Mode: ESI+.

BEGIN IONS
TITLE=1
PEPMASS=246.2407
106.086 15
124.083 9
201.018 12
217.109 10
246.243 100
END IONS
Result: Ion formula probably C14H32NO2+. RT 4.0 min.

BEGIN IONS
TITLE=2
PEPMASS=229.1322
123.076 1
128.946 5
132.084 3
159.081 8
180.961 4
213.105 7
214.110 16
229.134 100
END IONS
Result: Ion formula probably C14H17N2O+. (p = 0.51). RT 4.1 min.
Chance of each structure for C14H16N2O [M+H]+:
0.20 7-methoxy-1,2,3,4-tetrahydroacridin-9-amine, COc1ccc2nc3c(c(N)c2c1)CCCC3
0.80 something else

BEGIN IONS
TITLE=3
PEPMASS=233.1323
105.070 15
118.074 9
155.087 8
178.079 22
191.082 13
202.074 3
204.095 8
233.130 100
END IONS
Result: Precursor loses C6H6 to 155.087. Ion formula probably C18H17+. RT 4.1 min.

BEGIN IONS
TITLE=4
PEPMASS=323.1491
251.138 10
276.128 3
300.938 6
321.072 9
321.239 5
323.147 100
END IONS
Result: Ion formula probably C15H24NaO6+. A better scan would help confirm this. RT 5.0 min.

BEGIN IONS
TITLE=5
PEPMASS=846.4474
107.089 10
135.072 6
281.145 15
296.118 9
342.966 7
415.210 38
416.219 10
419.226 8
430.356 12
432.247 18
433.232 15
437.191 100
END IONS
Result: Ion formula probably C48H64NO12+. Another ion of the same compound would help confirm this. (p = 0.70). RT 5.2 min.

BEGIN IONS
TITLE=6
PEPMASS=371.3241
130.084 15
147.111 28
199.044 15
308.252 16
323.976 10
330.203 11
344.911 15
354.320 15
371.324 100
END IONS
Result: Ion formula probably C21H43N2O3+. A better scan would help confirm this. RT 5.3 min.

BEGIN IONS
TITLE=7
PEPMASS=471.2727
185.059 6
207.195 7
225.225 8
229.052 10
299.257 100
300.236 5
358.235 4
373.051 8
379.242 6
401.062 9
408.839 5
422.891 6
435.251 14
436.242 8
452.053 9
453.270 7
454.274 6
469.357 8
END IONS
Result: Precursor loses 2 H2O to 435.251. Likely the lipid LPG 15:0 (C21H43O9P, [M+H]+). A better scan would help confirm this. (p = 0.72). RT 5.6 min.

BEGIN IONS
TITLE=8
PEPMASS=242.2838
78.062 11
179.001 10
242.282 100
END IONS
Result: Ion formula probably C16H36N+. A better scan would help confirm this. RT 6.2 min.

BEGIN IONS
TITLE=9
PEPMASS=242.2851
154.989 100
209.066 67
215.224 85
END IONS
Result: Ion formula probably C16H36N+. RT 6.2 min.

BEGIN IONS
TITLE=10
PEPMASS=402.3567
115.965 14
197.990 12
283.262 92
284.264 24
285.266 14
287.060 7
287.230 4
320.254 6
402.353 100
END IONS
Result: Ion formula probably C23H48NO4+. A better scan would help confirm this. (p = 0.82). RT 6.3 min.

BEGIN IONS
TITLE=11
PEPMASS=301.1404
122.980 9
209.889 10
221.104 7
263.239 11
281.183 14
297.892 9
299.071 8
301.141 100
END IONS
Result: Ion formula probably C16H22NaO4+. A better scan would help confirm this. RT 6.3 min.

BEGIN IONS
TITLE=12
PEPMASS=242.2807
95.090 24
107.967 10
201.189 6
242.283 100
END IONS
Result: Composition C16H36N+; not identified further. A better scan would help confirm this. RT 6.3 min.

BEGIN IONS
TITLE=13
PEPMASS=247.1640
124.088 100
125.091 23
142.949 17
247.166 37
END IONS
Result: Ion formula probably C12H19N6+. A better scan would help confirm this. (p = 0.84). RT 6.6 min.

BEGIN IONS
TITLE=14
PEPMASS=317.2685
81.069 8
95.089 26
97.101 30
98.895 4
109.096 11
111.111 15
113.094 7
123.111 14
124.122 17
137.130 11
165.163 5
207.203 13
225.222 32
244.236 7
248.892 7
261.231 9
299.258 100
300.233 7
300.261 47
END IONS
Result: Precursor loses H2O to 299.258. Ion C18H37O4+, likely [M+H]+ of C18H36O4; structure open. A better scan would help confirm this. (p = 0.82). RT 6.8 min.

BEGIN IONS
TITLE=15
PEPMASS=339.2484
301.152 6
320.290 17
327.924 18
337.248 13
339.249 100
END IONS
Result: Ion formula probably C18H36NaO4+. RT 6.8 min.

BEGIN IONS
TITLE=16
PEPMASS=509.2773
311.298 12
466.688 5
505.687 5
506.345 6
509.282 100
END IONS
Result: Ion formula probably C29H43NaO4P+. Another ion of the same compound would help confirm this. RT 6.9 min.

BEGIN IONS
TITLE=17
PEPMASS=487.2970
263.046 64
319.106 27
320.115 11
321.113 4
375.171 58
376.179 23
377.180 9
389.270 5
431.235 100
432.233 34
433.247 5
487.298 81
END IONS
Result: Precursor loses C4H8 to 431.235. Tentatively CC(C)(C)c1cc2c(c(C(C)(C)C)c1)OP(=O)(O)Oc1c(cc(C(C)(C)C)cc1C(C)(C)C)C2 (C29H43O4P, [M+H]+). Likely class: Organic phosphoric acids and derivatives. (p = 0.55). RT 6.9 min.
Chance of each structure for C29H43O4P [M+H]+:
0.55 CC(C)(C)c1cc2c(c(C(C)(C)C)c1)OP(=O)(O)Oc1c(cc(C(C)(C)C)cc1C(C)(C)C)C2
0.03 COP1(=O)Oc2c(cc(C(C)(C)C)cc2C(C)(C)C)-c2cc(C(C)(C)C)cc(C(C)(C)C)c2O1
0.03 CC(C)(C)c1cc(C(C)(C)C)c2cc1Cc1cc(c(C(C)(C)C)cc1C(C)(C)C)OP(=O)(O)O2
0.39 something else

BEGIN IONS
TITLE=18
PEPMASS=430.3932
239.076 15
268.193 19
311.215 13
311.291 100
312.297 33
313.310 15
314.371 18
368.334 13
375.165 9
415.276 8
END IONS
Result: Ion formula probably C25H52NO4+. A better scan would help confirm this. (p = 0.71). RT 6.9 min.

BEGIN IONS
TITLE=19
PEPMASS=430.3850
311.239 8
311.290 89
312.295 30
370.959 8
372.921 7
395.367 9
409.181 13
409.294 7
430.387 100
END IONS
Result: Ion formula probably C25H52NO4+. A better scan would help confirm this. (p = 0.72). RT 6.9 min.

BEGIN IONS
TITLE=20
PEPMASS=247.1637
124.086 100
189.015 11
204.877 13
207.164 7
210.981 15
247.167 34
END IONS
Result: Composition C12H19N6+; not identified further. A better scan would help confirm this. (p = 0.91). RT 7.0 min.

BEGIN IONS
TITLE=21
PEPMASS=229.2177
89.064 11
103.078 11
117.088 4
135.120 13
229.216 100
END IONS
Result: Ion formula probably C14H29O2+. RT 7.0 min.

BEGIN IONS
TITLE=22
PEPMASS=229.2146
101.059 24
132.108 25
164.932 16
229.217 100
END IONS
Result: Ion formula probably C14H29O2+. A better scan would help confirm this. RT 7.0 min.

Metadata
Organism or sample type: Staphylococcus aureus
MS platform: maXis
Extract: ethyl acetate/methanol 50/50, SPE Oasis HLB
Clinical group: atopic dermatitis
Material: bacterial isolate extract
Study: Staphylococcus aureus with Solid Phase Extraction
